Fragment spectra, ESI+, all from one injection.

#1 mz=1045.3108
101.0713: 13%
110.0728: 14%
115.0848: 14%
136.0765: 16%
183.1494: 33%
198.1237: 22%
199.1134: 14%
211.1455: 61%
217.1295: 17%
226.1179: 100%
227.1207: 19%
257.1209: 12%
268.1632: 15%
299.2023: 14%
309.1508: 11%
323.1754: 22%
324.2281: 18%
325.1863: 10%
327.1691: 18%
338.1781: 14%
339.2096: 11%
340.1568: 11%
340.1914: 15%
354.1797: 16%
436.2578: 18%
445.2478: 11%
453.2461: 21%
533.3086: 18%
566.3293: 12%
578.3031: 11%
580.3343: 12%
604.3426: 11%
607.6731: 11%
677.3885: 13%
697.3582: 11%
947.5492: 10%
Fragments with one fitting formula: 136.0765 C8H10NO+, 101.0713 C4H9N2O+. Observed at 5.1 min.

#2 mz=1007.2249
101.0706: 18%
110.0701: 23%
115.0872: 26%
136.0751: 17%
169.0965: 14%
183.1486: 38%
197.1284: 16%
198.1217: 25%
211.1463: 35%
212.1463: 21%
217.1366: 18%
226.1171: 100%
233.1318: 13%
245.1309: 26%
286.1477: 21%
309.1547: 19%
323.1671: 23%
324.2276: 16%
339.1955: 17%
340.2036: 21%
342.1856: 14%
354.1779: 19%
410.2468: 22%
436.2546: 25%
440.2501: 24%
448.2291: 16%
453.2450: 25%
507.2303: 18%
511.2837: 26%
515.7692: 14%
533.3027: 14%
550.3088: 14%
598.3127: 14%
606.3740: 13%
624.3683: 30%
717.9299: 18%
Fragments with one fitting formula: 115.0872 C5H11N2O+, 101.0706 C4H9N2O+. Observed at 5.2 min.

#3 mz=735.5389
117.0955: 15%
118.1010: 6%
120.9723: 5%
145.9940: 6%
157.1230: 4% <C9H17O2+>
184.0753: 100% <C12H10NO+>
185.0773: 20%
185.1075: 7% <C12H13N2+>
233.1746: 5%
235.2133: 4%
272.9940: 6%
296.9146: 7%
527.3059: 4%
571.2281: 5%
646.8154: 6%
Ion formula probably C42H76N2O6P+. A better scan would help confirm this. Observed at 9.4 min.

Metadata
Sample origin: Homo sapiens
Mass spectrometer: maXis
Sample metadata: extract: methanol-water (4:1); material: breast milk; method: positive ESI, C18 RP-UPLC, maXis Impact, 5 uL injection; clinical group: healthy
